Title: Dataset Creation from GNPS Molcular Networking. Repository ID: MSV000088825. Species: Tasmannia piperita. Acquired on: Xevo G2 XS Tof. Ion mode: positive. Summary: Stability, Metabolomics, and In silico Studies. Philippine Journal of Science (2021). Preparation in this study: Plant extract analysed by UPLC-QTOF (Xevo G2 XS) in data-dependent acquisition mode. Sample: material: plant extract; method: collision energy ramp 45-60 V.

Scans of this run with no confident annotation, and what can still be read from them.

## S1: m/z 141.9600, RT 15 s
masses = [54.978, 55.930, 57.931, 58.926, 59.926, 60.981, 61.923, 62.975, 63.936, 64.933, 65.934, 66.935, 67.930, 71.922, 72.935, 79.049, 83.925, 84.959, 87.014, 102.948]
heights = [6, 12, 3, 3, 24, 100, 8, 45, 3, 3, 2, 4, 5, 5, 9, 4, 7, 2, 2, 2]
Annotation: Reads as inorganic or metal-containing ion. Confidence 0.80.

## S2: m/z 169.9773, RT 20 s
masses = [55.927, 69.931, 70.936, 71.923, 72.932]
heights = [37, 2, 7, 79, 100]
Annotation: Reads as inorganic or metal-containing ion. Confidence 0.80.

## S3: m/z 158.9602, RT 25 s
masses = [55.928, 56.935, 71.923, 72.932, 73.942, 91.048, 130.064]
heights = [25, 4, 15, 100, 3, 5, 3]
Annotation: Reads as inorganic or metal-containing ion. Confidence 0.80.

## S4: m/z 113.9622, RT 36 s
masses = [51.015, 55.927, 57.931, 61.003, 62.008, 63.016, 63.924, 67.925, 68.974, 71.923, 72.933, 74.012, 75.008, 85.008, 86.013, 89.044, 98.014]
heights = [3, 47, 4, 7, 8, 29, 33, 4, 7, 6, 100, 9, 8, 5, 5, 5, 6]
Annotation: Reads as inorganic or metal-containing ion. This scan alone may not settle the call. Confidence 0.70.

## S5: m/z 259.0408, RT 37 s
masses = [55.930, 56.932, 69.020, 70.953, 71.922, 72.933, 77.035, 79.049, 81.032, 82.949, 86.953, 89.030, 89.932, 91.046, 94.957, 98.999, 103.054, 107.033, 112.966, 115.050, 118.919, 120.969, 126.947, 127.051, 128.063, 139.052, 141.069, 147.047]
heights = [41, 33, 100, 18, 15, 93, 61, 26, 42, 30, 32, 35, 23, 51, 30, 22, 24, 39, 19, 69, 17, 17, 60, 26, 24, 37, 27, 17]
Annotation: Unknown.

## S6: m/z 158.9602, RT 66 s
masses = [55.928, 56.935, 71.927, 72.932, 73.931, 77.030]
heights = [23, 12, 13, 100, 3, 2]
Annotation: Reads as inorganic or metal-containing ion. Confidence 0.80.

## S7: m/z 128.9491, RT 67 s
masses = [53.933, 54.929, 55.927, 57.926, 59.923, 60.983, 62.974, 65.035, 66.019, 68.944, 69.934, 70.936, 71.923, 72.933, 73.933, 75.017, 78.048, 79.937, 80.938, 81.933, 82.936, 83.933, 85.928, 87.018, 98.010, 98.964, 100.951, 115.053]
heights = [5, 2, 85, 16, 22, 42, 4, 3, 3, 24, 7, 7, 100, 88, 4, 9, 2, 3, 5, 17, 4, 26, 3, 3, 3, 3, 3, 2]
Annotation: Reads as inorganic or metal-containing ion. This scan alone may not settle the call. Confidence 0.78.

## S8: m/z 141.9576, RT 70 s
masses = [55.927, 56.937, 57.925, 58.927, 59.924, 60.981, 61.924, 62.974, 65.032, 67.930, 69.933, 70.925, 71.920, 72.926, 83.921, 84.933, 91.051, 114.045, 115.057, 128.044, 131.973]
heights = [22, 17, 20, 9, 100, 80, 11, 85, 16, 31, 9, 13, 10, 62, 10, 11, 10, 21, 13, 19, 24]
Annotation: Reads as inorganic or metal-containing ion. This scan alone may not settle the call. Confidence 0.78.

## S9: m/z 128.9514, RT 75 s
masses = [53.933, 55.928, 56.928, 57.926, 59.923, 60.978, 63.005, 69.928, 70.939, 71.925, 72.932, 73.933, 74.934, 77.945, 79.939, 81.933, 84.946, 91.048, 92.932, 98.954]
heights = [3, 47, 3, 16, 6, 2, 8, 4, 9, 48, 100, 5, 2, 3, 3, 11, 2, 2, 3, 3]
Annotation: Reads as inorganic or metal-containing ion. Confidence 0.80.

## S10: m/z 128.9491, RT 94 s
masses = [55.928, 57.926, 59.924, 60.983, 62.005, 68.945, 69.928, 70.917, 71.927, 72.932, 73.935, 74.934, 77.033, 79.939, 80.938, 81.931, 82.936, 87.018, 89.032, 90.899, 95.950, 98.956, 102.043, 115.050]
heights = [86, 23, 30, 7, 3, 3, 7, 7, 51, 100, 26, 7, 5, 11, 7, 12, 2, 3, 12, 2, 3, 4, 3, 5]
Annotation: Reads as inorganic or metal-containing ion. This scan alone may not settle the call. Confidence 0.78.

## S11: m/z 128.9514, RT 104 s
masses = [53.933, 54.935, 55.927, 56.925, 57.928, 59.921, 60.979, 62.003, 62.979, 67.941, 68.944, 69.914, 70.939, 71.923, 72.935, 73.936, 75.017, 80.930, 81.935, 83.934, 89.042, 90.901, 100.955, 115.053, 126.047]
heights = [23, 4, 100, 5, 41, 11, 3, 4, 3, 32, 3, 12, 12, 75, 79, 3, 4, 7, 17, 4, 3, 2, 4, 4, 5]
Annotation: Reads as inorganic or metal-containing ion. This scan alone may not settle the call. Confidence 0.78.

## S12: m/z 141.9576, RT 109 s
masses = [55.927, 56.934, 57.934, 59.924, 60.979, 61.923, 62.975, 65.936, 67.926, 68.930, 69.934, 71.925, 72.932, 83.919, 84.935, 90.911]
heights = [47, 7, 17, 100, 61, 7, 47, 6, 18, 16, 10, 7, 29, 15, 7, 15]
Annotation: Reads as inorganic or metal-containing ion. This scan alone may not settle the call. Confidence 0.78.

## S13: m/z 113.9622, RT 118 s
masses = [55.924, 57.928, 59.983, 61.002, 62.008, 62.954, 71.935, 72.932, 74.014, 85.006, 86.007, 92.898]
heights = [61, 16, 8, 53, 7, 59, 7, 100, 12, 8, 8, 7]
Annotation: Reads as inorganic or metal-containing ion. This scan alone may not settle the call. Confidence 0.74.

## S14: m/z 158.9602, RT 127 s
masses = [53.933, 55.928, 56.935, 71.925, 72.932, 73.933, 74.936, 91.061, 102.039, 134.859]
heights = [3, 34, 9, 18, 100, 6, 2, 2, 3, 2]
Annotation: Reads as inorganic or metal-containing ion. Confidence 0.80.

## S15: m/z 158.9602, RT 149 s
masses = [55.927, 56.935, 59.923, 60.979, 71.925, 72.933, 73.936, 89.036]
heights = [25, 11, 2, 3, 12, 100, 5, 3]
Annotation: Reads as inorganic or metal-containing ion. Confidence 0.80.

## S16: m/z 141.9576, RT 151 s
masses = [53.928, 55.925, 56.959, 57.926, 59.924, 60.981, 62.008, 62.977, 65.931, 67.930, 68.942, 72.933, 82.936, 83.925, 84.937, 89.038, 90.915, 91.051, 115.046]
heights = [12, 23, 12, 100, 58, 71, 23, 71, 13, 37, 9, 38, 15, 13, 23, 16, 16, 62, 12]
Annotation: Reads as inorganic or metal-containing ion. This scan alone may not settle the call. Confidence 0.78.

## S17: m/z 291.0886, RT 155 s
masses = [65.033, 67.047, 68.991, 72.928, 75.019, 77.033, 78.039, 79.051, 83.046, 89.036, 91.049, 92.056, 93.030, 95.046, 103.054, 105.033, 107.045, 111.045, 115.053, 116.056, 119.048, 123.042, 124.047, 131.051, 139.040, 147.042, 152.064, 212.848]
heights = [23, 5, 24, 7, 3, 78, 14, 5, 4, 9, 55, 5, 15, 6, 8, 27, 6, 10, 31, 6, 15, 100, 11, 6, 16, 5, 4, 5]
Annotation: Not annotated.

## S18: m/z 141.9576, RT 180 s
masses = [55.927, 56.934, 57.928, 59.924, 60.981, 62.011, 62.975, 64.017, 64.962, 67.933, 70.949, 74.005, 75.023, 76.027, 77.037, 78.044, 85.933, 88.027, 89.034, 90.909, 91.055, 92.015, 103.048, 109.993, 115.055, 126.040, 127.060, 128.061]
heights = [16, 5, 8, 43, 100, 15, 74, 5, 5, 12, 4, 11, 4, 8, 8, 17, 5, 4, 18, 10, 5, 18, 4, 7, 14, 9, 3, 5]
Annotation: Unassigned.

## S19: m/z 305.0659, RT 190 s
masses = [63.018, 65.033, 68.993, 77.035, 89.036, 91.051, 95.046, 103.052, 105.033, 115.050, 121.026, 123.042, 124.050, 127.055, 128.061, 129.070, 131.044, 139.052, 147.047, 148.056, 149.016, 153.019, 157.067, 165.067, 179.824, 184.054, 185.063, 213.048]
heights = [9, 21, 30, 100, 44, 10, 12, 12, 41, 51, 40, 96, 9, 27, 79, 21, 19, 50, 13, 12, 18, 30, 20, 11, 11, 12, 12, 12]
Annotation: Unknown.
